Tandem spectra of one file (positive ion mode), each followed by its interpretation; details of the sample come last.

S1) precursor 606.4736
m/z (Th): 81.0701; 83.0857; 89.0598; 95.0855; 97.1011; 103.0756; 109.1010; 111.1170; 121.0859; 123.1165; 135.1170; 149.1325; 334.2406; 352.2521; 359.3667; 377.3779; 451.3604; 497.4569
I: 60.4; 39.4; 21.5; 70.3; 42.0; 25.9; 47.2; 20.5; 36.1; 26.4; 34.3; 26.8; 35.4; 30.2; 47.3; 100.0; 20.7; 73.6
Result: Candidate ion formulas, none certain: C36H64NO6+ (87% of fragment height). Under C36H64NO6+: main product ions: 497.4569 C31H61O4+, 377.3779 C26H49O+, 359.3667 C26H47+, 149.1325 C11H17+, 135.1170 C10H15+, 123.1165 C9H15+, 111.1170 C8H15+, 109.1010 C8H13+, 103.0756 C5H11O2+, 97.1011 C7H13+, 95.0855 C7H11+, 83.0857 C6H11+, 81.0701 C6H9+. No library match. tR 585 s.

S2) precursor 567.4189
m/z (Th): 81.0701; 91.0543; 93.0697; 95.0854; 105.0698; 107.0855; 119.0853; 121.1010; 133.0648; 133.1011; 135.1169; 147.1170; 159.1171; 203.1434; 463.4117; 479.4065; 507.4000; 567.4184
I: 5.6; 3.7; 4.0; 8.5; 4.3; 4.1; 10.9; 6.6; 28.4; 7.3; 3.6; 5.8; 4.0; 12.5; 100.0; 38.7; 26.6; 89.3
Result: Tentative composition C40H55O2+. This scan alone may not settle the call. tR 586 s.

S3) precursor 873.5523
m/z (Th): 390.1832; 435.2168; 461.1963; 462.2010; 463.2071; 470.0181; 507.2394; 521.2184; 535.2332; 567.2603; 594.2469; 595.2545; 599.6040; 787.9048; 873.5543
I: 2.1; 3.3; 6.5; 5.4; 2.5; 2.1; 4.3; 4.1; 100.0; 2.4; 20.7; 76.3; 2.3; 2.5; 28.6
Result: Ion C54H73N4O6+, likely [M+H]+ of C54H72N4O6; structure open. Class: Tetrapyrroles and derivatives. tR 587 s.
Ranked candidates for C54H72N4O6 [M+H]+: 0.30 CCC1=C(C)c2cc3[nH]c(cc4nc(c5c6[nH]c(cc1n2)c(C)c6C(=O)C5C(=O)OC)C(CCC(=O)OCC=C(C)CCCC(C)CCCC(C)CCCC(C)C)C4C)c(C)c3C=O; 0.05 C=CC1=C(C)C2=NC1=CC1=NC(=CC3=C(C)C4=C(O)C(O)(C(=O)OC)C(=C5NC(=C2)CC5CCC(=O)OCC=C(C)CCCC(C)CCCC(C)CCCC(C)C)C4=N3)C(CC)=C1C; 0.65 something else
Fragment ions: m/z 462.2010 C26H28N3O5+; m/z 507.2394 C31H31N4O3+; m/z 521.2184 C31H29N4O4+; m/z 535.2332 C32H31N4O4+; m/z 594.2469 C34H34N4O6+•; m/z 595.2545 C34H35N4O6+; m/z 873.5543 C54H73N4O6+ precursor

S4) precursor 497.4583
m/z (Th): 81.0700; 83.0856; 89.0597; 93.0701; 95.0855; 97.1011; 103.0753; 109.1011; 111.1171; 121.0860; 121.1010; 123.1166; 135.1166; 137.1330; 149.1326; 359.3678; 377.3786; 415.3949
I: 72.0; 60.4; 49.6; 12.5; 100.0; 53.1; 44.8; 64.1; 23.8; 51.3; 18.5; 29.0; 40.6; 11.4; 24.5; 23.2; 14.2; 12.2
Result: Tentative composition C31H61O4+. tR 587 s.
Fragment ions: m/z 81.0700 C6H9+; m/z 83.0856 C6H11+; m/z 93.0701 C7H9+; m/z 95.0855 C7H11+; m/z 97.1011 C7H13+; m/z 103.0753 C5H11O2+; m/z 109.1011 C8H13+; m/z 111.1171 C8H15+; m/z 123.1166 C9H15+; m/z 135.1166 C10H15+; m/z 137.1330 C10H17+; m/z 149.1326 C11H17+; m/z 377.3786 C26H49O+; m/z 415.3949 C29H51O+ (C2H10O3 lost)

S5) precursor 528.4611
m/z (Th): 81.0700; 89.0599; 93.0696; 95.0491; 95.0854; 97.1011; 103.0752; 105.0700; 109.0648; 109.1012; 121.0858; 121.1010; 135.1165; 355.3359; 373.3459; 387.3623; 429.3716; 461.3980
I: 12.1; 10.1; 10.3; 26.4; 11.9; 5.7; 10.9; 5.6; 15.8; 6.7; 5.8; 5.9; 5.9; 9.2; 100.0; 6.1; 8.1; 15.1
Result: By mass alone: 135.1165 C10H15+, 109.1012 C8H13+, 109.0648 C7H9O+, 105.0700 C8H9+, 103.0752 C5H11O2+, 97.1011 C7H13+, 95.0854 C7H11+, 95.0491 C6H7O+, 93.0696 C7H9+, 89.0599 C4H9O2+, 81.0700 C6H9+. Candidate ion formulas, none certain: C31H62NO5+ (77% of fragment height). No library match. tR 590 s.

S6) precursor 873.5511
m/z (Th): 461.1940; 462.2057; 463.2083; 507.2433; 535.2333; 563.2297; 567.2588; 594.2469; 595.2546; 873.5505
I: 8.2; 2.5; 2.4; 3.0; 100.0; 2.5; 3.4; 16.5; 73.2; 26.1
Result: Ion C54H73N4O6+, likely [M+H]+ of C54H72N4O6; structure open. Class: Tetrapyrroles and derivatives. tR 593 s.
Ranked candidates for C54H72N4O6 [M+H]+: 0.30 CCC1=C(C)c2cc3[nH]c(cc4nc(c5c6[nH]c(cc1n2)c(C)c6C(=O)C5C(=O)OC)C(CCC(=O)OCC=C(C)CCCC(C)CCCC(C)CCCC(C)C)C4C)c(C)c3C=O; 0.05 C=CC1=C(C)C2=NC1=CC1=NC(=CC3=C(C)C4=C(O)C(O)(C(=O)OC)C(=C5NC(=C2)CC5CCC(=O)OCC=C(C)CCCC(C)CCCC(C)CCCC(C)C)C4=N3)C(CC)=C1C; 0.65 something else
Fragment ions: m/z 535.2333 C32H31N4O4+; m/z 594.2469 C34H34N4O6+•; m/z 595.2546 C34H35N4O6+; m/z 873.5505 C54H73N4O6+ precursor

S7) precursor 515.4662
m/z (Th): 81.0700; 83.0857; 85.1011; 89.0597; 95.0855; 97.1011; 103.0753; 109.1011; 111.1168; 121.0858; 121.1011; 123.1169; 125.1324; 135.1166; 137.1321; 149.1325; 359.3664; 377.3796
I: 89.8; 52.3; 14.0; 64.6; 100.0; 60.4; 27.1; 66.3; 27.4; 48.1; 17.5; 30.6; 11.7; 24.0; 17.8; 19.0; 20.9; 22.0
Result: Candidate ion formulas, none certain: C31H63O5+ (89% of fragment height). If right, neutral C31H62O5, [M+H]+. Under C31H63O5+: assigned ions: 149.1325 C11H17+, 137.1321 C10H17+, 135.1166 C10H15+, 125.1324 C9H17+, 123.1169 C9H15+, 111.1168 C8H15+, 109.1011 C8H13+, 103.0753 C5H11O2+, 97.1011 C7H13+, 95.0855 C7H11+, 85.1011 C6H13+, 83.0857 C6H11+, 81.0700 C6H9+. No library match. tR 596 s.

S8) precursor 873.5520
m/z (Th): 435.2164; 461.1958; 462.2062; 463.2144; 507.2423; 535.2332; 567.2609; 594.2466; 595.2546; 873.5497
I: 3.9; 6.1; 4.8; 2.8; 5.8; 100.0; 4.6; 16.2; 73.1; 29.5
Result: Ion C54H73N4O6+, likely [M+H]+ of C54H72N4O6; structure open. Class: Tetrapyrroles and derivatives. tR 598 s.
Ranked candidates for C54H72N4O6 [M+H]+: 0.30 CCC1=C(C)c2cc3[nH]c(cc4nc(c5c6[nH]c(cc1n2)c(C)c6C(=O)C5C(=O)OC)C(CCC(=O)OCC=C(C)CCCC(C)CCCC(C)CCCC(C)C)C4C)c(C)c3C=O; 0.05 C=CC1=C(C)C2=NC1=CC1=NC(=CC3=C(C)C4=C(O)C(O)(C(=O)OC)C(=C5NC(=C2)CC5CCC(=O)OCC=C(C)CCCC(C)CCCC(C)CCCC(C)C)C4=N3)C(CC)=C1C; 0.65 something else
Fragment ions: m/z 462.2062 C31H28NO3+; m/z 535.2332 C32H31N4O4+; m/z 567.2609 C33H35N4O5+; m/z 594.2466 C34H34N4O6+•; m/z 595.2546 C34H35N4O6+; m/z 873.5497 C54H73N4O6+ precursor

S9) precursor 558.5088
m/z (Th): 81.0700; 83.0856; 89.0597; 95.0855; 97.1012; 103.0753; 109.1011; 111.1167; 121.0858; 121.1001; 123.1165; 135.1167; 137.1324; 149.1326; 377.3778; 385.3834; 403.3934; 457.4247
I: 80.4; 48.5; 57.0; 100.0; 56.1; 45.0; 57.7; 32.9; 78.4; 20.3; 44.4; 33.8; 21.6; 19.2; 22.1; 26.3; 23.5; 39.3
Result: Ion C33H68NO5+, likely [M+NH4]+ of C33H64O5; structure open. tR 598 s.
Fragment ions: m/z 81.0700 C6H9+; m/z 83.0856 C6H11+; m/z 95.0855 C7H11+; m/z 97.1012 C7H13+; m/z 103.0753 C5H11O2+; m/z 109.1011 C8H13+; m/z 111.1167 C8H15+; m/z 123.1165 C9H15+; m/z 135.1167 C10H15+; m/z 137.1324 C10H17+; m/z 149.1326 C11H17+; m/z 457.4247 C28H57O4+

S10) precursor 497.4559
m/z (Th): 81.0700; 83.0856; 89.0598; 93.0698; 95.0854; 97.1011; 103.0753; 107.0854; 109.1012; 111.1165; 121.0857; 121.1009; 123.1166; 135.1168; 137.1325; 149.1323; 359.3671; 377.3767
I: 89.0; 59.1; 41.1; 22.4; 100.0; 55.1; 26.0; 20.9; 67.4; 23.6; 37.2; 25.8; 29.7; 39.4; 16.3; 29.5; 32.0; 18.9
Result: Tentative composition C31H61O4+. tR 599 s.
Fragment ions: m/z 81.0700 C6H9+; m/z 83.0856 C6H11+; m/z 93.0698 C7H9+; m/z 95.0854 C7H11+; m/z 97.1011 C7H13+; m/z 103.0753 C5H11O2+; m/z 107.0854 C8H11+; m/z 109.1012 C8H13+; m/z 111.1165 C8H15+; m/z 123.1166 C9H15+; m/z 135.1168 C10H15+; m/z 137.1325 C10H17+; m/z 149.1323 C11H17+; m/z 377.3767 C26H49O+

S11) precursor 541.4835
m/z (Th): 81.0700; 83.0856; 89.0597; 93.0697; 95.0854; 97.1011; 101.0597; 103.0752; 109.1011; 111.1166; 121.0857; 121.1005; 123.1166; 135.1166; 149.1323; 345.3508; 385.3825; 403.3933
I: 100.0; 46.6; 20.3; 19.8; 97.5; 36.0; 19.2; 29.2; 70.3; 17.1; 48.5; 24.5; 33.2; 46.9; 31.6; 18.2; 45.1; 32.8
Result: Tentative composition C33H65O5+. This ion alone may not settle the call. tR 600 s.
Fragment ions: m/z 81.0700 C6H9+; m/z 83.0856 C6H11+; m/z 93.0697 C7H9+; m/z 95.0854 C7H11+; m/z 97.1011 C7H13+; m/z 101.0597 C5H9O2+; m/z 103.0752 C5H11O2+; m/z 109.1011 C8H13+; m/z 111.1166 C8H15+; m/z 123.1166 C9H15+; m/z 135.1166 C10H15+; m/z 149.1323 C11H17+

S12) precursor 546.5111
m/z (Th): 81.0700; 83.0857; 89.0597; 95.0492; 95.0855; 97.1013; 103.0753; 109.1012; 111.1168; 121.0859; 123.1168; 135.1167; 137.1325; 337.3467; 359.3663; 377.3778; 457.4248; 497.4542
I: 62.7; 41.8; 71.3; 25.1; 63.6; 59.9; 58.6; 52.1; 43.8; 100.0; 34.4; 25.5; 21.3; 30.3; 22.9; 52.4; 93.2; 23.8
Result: By mass alone: 137.1325 C10H17+, 135.1167 C10H15+, 123.1168 C9H15+, 111.1168 C8H15+, 109.1012 C8H13+, 103.0753 C5H11O2+, 97.1013 C7H13+, 95.0855 C7H11+, 95.0492 C6H7O+, 89.0597 C4H9O2+, 83.0857 C6H11+, 81.0700 C6H9+. No confident formula. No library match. tR 602 s.

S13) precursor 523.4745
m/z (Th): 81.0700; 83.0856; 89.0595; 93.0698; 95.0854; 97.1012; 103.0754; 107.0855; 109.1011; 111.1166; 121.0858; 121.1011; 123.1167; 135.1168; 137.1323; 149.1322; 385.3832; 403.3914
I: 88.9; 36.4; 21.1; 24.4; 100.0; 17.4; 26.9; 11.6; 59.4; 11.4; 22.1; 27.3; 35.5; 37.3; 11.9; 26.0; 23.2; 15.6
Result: Tentative composition C33H63O4+. tR 602 s.
Fragment ions: m/z 81.0700 C6H9+; m/z 83.0856 C6H11+; m/z 93.0698 C7H9+; m/z 95.0854 C7H11+; m/z 97.1012 C7H13+; m/z 103.0754 C5H11O2+; m/z 107.0855 C8H11+; m/z 109.1011 C8H13+; m/z 111.1166 C8H15+; m/z 123.1167 C9H15+; m/z 135.1168 C10H15+; m/z 137.1323 C10H17+; m/z 149.1322 C11H17+

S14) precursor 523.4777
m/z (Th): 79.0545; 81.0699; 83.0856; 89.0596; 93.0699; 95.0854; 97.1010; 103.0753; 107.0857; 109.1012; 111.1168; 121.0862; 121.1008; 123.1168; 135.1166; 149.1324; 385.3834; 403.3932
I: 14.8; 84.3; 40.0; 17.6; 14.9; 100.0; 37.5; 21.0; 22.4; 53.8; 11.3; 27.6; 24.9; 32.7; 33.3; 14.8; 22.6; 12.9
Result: By mass alone: 149.1324 C11H17+, 135.1166 C10H15+, 123.1168 C9H15+, 111.1168 C8H15+, 109.1012 C8H13+, 107.0857 C8H11+, 103.0753 C5H11O2+, 97.1010 C7H13+, 95.0854 C7H11+, 93.0699 C7H9+, 89.0596 C4H9O2+, 83.0856 C6H11+, 81.0699 C6H9+, 79.0545 C6H7+. No confident formula. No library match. tR 603 s.

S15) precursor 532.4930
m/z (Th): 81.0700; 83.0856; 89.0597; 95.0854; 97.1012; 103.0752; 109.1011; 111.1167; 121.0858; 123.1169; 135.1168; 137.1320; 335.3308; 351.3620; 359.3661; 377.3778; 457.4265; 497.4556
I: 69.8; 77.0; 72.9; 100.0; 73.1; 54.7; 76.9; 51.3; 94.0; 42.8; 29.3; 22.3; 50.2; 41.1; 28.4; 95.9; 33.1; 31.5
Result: Tentative composition C31H66NO5+. This ion alone may not settle the call. tR 604 s.
Fragment ions: m/z 81.0700 C6H9+; m/z 83.0856 C6H11+; m/z 95.0854 C7H11+; m/z 97.1012 C7H13+; m/z 103.0752 C5H11O2+; m/z 109.1011 C8H13+; m/z 111.1167 C8H15+; m/z 123.1169 C9H15+; m/z 135.1168 C10H15+; m/z 137.1320 C10H17+; m/z 457.4265 C28H57O4+ (C3H9NO lost); m/z 497.4556 C31H61O4+ (H2O + NH3 lost)

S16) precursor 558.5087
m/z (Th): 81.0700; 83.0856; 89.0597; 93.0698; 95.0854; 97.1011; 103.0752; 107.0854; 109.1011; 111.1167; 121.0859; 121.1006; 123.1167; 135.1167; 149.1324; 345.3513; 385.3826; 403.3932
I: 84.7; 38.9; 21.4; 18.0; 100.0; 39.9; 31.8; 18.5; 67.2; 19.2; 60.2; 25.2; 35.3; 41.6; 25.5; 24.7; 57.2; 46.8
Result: Ion C33H68NO5+, likely [M+NH4]+ of C33H64O5; structure open. tR 604 s.
Fragment ions: m/z 81.0700 C6H9+; m/z 83.0856 C6H11+; m/z 93.0698 C7H9+; m/z 95.0854 C7H11+; m/z 97.1011 C7H13+; m/z 103.0752 C5H11O2+; m/z 107.0854 C8H11+; m/z 109.1011 C8H13+; m/z 111.1167 C8H15+; m/z 123.1167 C9H15+; m/z 135.1167 C10H15+; m/z 149.1324 C11H17+

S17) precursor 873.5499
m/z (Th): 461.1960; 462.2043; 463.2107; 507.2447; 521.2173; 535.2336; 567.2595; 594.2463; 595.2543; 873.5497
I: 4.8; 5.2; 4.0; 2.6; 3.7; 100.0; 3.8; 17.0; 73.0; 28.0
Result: Ion C54H73N4O6+, likely [M+H]+ of C54H72N4O6; structure open. Class: Tetrapyrroles and derivatives. tR 604 s.
Ranked candidates for C54H72N4O6 [M+H]+: 0.30 CCC1=C(C)c2cc3[nH]c(cc4nc(c5c6[nH]c(cc1n2)c(C)c6C(=O)C5C(=O)OC)C(CCC(=O)OCC=C(C)CCCC(C)CCCC(C)CCCC(C)C)C4C)c(C)c3C=O; 0.05 C=CC1=C(C)C2=NC1=CC1=NC(=CC3=C(C)C4=C(O)C(O)(C(=O)OC)C(=C5NC(=C2)CC5CCC(=O)OCC=C(C)CCCC(C)CCCC(C)CCCC(C)C)C4=N3)C(CC)=C1C; 0.65 something else
Fragment ions: m/z 463.2107 C28H31O6+; m/z 535.2336 C32H31N4O4+; m/z 594.2463 C34H34N4O6+•; m/z 595.2543 C34H35N4O6+; m/z 873.5497 C54H73N4O6+ precursor

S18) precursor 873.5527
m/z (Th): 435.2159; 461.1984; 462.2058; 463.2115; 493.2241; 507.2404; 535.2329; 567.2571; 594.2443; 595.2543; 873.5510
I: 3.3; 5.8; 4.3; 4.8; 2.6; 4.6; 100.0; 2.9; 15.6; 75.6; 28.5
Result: Ion C54H73N4O6+, likely [M+H]+ of C54H72N4O6; structure open. Class: Tetrapyrroles and derivatives. tR 605 s.
Ranked candidates for C54H72N4O6 [M+H]+: 0.30 CCC1=C(C)c2cc3[nH]c(cc4nc(c5c6[nH]c(cc1n2)c(C)c6C(=O)C5C(=O)OC)C(CCC(=O)OCC=C(C)CCCC(C)CCCC(C)CCCC(C)C)C4C)c(C)c3C=O; 0.05 C=CC1=C(C)C2=NC1=CC1=NC(=CC3=C(C)C4=C(O)C(O)(C(=O)OC)C(=C5NC(=C2)CC5CCC(=O)OCC=C(C)CCCC(C)CCCC(C)CCCC(C)C)C4=N3)C(CC)=C1C; 0.65 something else
Fragment ions: m/z 462.2058 C31H28NO3+; m/z 535.2329 C32H31N4O4+; m/z 595.2543 C34H35N4O6+; m/z 873.5510 C54H73N4O6+ precursor

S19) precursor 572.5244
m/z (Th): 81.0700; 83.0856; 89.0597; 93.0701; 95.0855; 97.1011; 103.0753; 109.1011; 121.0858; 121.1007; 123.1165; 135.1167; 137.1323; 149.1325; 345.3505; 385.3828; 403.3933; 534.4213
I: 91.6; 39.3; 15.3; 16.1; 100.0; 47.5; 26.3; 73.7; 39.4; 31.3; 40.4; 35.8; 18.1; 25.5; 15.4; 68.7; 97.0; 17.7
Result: Ion C34H70NO5+, likely [M+NH4]+ of C34H66O5; structure open. tR 605 s.
Fragment ions: m/z 81.0700 C6H9+; m/z 83.0856 C6H11+; m/z 93.0701 C7H9+; m/z 95.0855 C7H11+; m/z 97.1011 C7H13+; m/z 103.0753 C5H11O2+; m/z 109.1011 C8H13+; m/z 123.1165 C9H15+; m/z 135.1167 C10H15+; m/z 137.1323 C10H17+; m/z 149.1325 C11H17+

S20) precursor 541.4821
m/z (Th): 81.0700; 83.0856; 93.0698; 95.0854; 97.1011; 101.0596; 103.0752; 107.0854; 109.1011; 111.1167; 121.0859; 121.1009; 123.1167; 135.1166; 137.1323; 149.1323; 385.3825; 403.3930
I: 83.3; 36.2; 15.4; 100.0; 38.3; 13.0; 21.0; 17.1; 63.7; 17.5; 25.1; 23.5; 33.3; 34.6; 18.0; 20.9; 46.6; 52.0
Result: Tentative composition C33H65O5+. This ion alone may not settle the call. tR 606 s.
Fragment ions: m/z 81.0700 C6H9+; m/z 83.0856 C6H11+; m/z 93.0698 C7H9+; m/z 95.0854 C7H11+; m/z 97.1011 C7H13+; m/z 101.0596 C5H9O2+; m/z 103.0752 C5H11O2+; m/z 107.0854 C8H11+; m/z 109.1011 C8H13+; m/z 111.1167 C8H15+; m/z 123.1167 C9H15+; m/z 135.1166 C10H15+; m/z 137.1323 C10H17+; m/z 149.1323 C11H17+

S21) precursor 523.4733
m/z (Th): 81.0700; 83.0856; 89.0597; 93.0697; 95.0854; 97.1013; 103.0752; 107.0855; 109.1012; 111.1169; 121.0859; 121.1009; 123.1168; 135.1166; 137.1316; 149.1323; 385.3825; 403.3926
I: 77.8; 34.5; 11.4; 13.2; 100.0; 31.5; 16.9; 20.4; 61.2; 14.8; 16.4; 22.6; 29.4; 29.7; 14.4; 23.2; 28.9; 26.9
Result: Tentative composition C33H63O4+. tR 606 s.
Fragment ions: m/z 81.0700 C6H9+; m/z 83.0856 C6H11+; m/z 93.0697 C7H9+; m/z 95.0854 C7H11+; m/z 97.1013 C7H13+; m/z 103.0752 C5H11O2+; m/z 107.0855 C8H11+; m/z 109.1012 C8H13+; m/z 111.1169 C8H15+; m/z 123.1168 C9H15+; m/z 135.1166 C10H15+; m/z 137.1316 C10H17+; m/z 149.1323 C11H17+; m/z 403.3926 C28H51O+

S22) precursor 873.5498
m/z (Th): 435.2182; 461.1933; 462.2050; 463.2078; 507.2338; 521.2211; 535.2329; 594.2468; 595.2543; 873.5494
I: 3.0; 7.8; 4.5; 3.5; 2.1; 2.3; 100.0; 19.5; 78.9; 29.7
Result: Ion C54H73N4O6+, likely [M+H]+ of C54H72N4O6; structure open. Class: Tetrapyrroles and derivatives. tR 607 s.
Ranked candidates for C54H72N4O6 [M+H]+: 0.30 CCC1=C(C)c2cc3[nH]c(cc4nc(c5c6[nH]c(cc1n2)c(C)c6C(=O)C5C(=O)OC)C(CCC(=O)OCC=C(C)CCCC(C)CCCC(C)CCCC(C)C)C4C)c(C)c3C=O; 0.05 C=CC1=C(C)C2=NC1=CC1=NC(=CC3=C(C)C4=C(O)C(O)(C(=O)OC)C(=C5NC(=C2)CC5CCC(=O)OCC=C(C)CCCC(C)CCCC(C)CCCC(C)C)C4=N3)C(CC)=C1C; 0.65 something else
Fragment ions: m/z 535.2329 C32H31N4O4+; m/z 594.2468 C34H34N4O6+•; m/z 595.2543 C34H35N4O6+; m/z 873.5494 C54H73N4O6+ precursor

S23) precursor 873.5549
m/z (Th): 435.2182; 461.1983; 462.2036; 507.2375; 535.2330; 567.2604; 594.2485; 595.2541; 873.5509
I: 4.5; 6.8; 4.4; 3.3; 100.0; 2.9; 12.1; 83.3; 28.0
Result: Ion C54H73N4O6+, likely [M+H]+ of C54H72N4O6; structure open. Class: Tetrapyrroles and derivatives. tR 608 s.
Ranked candidates for C54H72N4O6 [M+H]+: 0.30 CCC1=C(C)c2cc3[nH]c(cc4nc(c5c6[nH]c(cc1n2)c(C)c6C(=O)C5C(=O)OC)C(CCC(=O)OCC=C(C)CCCC(C)CCCC(C)CCCC(C)C)C4C)c(C)c3C=O; 0.05 C=CC1=C(C)C2=NC1=CC1=NC(=CC3=C(C)C4=C(O)C(O)(C(=O)OC)C(=C5NC(=C2)CC5CCC(=O)OCC=C(C)CCCC(C)CCCC(C)CCCC(C)C)C4=N3)C(CC)=C1C; 0.65 something else
Fragment ions: m/z 535.2330 C32H31N4O4+; m/z 594.2485 C34H34N4O6+•; m/z 595.2541 C34H35N4O6+; m/z 873.5509 C54H73N4O6+ precursor

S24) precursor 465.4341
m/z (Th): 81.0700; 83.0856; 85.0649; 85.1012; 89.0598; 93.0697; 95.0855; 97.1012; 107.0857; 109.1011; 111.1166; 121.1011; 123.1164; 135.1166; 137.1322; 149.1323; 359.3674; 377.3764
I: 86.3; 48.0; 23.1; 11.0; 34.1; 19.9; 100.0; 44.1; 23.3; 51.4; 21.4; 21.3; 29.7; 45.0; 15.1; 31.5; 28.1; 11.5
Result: By mass alone: 149.1323 C11H17+, 137.1322 C10H17+, 135.1166 C10H15+, 123.1164 C9H15+, 111.1166 C8H15+, 109.1011 C8H13+, 107.0857 C8H11+, 97.1012 C7H13+, 95.0855 C7H11+, 93.0697 C7H9+, 89.0598 C4H9O2+, 85.1012 C6H13+, 85.0649 C5H9O+, 83.0856 C6H11+, 81.0700 C6H9+. No confident formula. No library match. tR 608 s.

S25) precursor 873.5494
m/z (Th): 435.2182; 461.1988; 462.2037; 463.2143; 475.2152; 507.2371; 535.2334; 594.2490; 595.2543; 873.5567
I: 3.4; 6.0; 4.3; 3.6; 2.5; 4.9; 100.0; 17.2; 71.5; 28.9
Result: Ion C54H73N4O6+, likely [M+H]+ of C54H72N4O6; structure open. Class: Tetrapyrroles and derivatives. tR 609 s.
Ranked candidates for C54H72N4O6 [M+H]+: 0.30 CCC1=C(C)c2cc3[nH]c(cc4nc(c5c6[nH]c(cc1n2)c(C)c6C(=O)C5C(=O)OC)C(CCC(=O)OCC=C(C)CCCC(C)CCCC(C)CCCC(C)C)C4C)c(C)c3C=O; 0.05 C=CC1=C(C)C2=NC1=CC1=NC(=CC3=C(C)C4=C(O)C(O)(C(=O)OC)C(=C5NC(=C2)CC5CCC(=O)OCC=C(C)CCCC(C)CCCC(C)CCCC(C)C)C4=N3)C(CC)=C1C; 0.65 something else
Fragment ions: m/z 535.2334 C32H31N4O4+; m/z 594.2490 C34H34N4O6+•; m/z 595.2543 C34H35N4O6+; m/z 873.5567 C54H73N4O6+ precursor

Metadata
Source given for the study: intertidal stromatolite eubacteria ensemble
Mass spectrometer: Q Exactive
Preparation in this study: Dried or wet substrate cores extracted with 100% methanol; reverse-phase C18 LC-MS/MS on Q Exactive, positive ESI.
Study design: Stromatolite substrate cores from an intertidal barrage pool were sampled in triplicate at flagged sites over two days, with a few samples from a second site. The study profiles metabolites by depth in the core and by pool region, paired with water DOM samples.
Material: stromatolite substrate core
Extract: methanol (100%)
Method: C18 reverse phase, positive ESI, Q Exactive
Core depth: bottom
Setting: Lower of pool
Time: day 2
Data set: South African (Nov 2018) and San Diego (Jan 2019) stromatolites tissue/substrate only ESI+
